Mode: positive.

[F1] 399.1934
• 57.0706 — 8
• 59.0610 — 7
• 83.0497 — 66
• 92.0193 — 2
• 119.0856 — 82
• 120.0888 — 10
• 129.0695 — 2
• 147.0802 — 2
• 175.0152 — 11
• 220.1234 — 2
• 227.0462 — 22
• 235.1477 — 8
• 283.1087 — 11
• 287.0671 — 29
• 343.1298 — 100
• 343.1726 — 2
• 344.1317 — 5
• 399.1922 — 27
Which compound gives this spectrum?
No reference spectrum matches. No confident formula. Low-mass fragments fit 119.0856 C9H11+, 83.0497 C5H7O+, 59.0610 C2H7N2+. RT = 2.6 min

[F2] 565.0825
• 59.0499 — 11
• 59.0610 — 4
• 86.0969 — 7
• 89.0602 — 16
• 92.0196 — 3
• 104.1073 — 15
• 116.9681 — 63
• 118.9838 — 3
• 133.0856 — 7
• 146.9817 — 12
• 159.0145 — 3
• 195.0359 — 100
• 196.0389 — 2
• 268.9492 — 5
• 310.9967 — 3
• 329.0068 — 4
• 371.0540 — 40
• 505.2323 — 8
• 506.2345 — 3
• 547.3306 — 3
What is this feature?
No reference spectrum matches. No confident formula. Low-mass fragments fit 104.1073 C5H14NO+, 89.0602 C4H9O2+, 86.0969 C5H12N+. RT = 2.6 min

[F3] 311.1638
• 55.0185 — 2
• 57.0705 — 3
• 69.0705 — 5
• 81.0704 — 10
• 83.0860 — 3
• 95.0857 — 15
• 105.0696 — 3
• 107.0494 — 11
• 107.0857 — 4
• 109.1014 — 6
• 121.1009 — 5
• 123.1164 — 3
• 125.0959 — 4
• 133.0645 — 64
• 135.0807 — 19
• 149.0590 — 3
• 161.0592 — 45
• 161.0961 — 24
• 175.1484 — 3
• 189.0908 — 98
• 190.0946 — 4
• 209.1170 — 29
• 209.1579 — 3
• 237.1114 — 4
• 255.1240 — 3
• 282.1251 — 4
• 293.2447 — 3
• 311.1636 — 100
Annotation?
C20H23O3+; most likely C20H22O3 as [M+H]+. No structure assigned. Confidence 0.83. RT = 2.6 min.
Peak formulas, by exact mass: 311.1636: precursor | 209.1170: C12H17O3+ | 189.0908: C12H13O2+ | 161.0961: C11H13O+ | 161.0592: C10H9O2+ | 135.0807: C9H11O+ | 133.0645: C9H9O+ | 121.1009: C9H13+ | 109.1014: C8H13+ | 107.0494: C7H7O+ | 95.0857: C7H11+ | 81.0704: C6H9+ | 69.0705: C5H9+

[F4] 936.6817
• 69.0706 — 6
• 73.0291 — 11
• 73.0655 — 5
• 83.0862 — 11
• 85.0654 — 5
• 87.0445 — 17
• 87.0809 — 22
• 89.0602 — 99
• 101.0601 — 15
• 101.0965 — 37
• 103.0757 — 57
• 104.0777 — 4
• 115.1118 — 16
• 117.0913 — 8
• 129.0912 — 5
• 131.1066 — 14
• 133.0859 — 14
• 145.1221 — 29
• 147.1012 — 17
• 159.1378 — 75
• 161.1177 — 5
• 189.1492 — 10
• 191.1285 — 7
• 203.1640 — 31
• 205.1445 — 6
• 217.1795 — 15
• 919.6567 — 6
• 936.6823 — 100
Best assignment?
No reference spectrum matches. No confident formula. Low-mass fragments fit 133.0859 C6H13O3+, 131.1066 C7H15O2+, 129.0912 C7H13O2+, 117.0913 C6H13O2+, 115.1118 C7H15O+, 103.0757 C5H11O2+, 101.0965 C6H13O+, 101.0601 C5H9O2+, 89.0602 C4H9O2+, 87.0809 C5H11O+, 87.0445 C4H7O2+, 83.0862 C6H11+, 73.0291 C3H5O2+, 69.0706 C5H9+. RT = 2.6 min

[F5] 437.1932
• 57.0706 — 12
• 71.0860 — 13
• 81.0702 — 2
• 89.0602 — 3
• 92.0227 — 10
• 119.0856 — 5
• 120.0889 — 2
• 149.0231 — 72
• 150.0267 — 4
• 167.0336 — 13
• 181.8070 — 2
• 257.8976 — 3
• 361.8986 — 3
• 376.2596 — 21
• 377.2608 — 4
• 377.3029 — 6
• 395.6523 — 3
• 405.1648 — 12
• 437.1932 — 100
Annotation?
Ion formula probably C24H30NaO6+. Confidence 0.70. RT = 2.6 min.
Peak formulas, by exact mass: 437.1932: precursor | 167.0336: C8H7O4+ | 149.0231: C8H5O3+ | 119.0856: C9H11+ | 71.0860: C5H11+ | 57.0706: C4H9+

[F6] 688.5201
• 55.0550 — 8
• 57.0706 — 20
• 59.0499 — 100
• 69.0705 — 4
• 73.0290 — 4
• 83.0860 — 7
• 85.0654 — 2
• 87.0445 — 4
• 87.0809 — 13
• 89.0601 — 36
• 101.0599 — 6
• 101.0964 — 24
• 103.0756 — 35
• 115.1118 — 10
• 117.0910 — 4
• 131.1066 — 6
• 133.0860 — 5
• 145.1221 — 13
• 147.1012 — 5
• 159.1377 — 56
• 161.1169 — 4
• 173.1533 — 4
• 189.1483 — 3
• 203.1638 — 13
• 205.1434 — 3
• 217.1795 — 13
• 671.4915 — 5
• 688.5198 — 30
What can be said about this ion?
C34H74NO12+; most likely C34H70O12 as [M+NH4]+. No structure assigned. Class: Organooxygen compounds. Confidence 0.88. RT = 2.6 min.
Peak formulas, by exact mass: 688.5198: precursor | 217.1795: C12H25O3+ | 203.1638: C11H23O3+ | 173.1533: C10H21O2+ | 159.1377: C9H19O2+ | 147.1012: C7H15O3+ | 145.1221: C8H17O2+ | 133.0860: C6H13O3+ | 131.1066: C7H15O2+ | 115.1118: C7H15O+ | 103.0756: C5H11O2+ | 101.0964: C6H13O+ | 101.0599: C5H9O2+ | 89.0601: C4H9O2+ | 87.0809: C5H11O+ | 87.0445: C4H7O2+ | 83.0860: C6H11+ | 73.0290: C3H5O2+ | 59.0499: C3H7O+ | 57.0706: C4H9+ | 55.0550: C4H7+

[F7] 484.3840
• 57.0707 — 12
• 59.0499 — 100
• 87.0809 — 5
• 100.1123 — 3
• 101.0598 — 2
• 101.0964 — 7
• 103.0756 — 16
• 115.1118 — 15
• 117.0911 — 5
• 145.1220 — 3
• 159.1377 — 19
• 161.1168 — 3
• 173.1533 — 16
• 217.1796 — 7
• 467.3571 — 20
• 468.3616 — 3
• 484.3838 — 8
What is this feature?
Ion formula probably C24H54NO8+. Confidence 0.52. RT = 2.6 min.
Peak formulas, by exact mass: 484.3838: precursor | 217.1796: C12H25O3+ | 173.1533: C10H21O2+ | 159.1377: C9H19O2+ | 117.0911: C6H13O2+ | 115.1118: C7H15O+ | 103.0756: C5H11O2+ | 101.0964: C6H13O+ | 87.0809: C5H11O+ | 59.0499: C3H7O+ | 57.0707: C4H9+

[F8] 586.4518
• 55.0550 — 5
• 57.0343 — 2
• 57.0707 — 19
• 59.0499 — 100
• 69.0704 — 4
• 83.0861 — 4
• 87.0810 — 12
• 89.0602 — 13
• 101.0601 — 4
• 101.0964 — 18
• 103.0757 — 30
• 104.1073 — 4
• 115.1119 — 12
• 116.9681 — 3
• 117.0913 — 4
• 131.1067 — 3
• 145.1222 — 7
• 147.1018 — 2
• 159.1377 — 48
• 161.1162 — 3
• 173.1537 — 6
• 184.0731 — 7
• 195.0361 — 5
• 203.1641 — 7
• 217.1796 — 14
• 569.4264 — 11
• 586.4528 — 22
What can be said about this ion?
C29H64NO10+; most likely C29H60O10 as [M+NH4]+. No structure assigned. Confidence 0.88. RT = 2.6 min.
Peak formulas, by exact mass: 586.4528: precursor | 569.4264: C29H61O10+ (NH3 lost) | 217.1796: C12H25O3+ | 203.1641: C11H23O3+ | 173.1537: C10H21O2+ | 159.1377: C9H19O2+ | 145.1222: C8H17O2+ | 115.1119: C7H15O+ | 103.0757: C5H11O2+ | 101.0964: C6H13O+ | 101.0601: C5H9O2+ | 89.0602: C4H9O2+ | 87.0810: C5H11O+ | 83.0861: C6H11+ | 59.0499: C3H7O+ | 57.0707: C4H9+ | 55.0550: C4H7+

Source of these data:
Organism or sample type: Homo sapiens
MS platform: Q-Exactive MS
Study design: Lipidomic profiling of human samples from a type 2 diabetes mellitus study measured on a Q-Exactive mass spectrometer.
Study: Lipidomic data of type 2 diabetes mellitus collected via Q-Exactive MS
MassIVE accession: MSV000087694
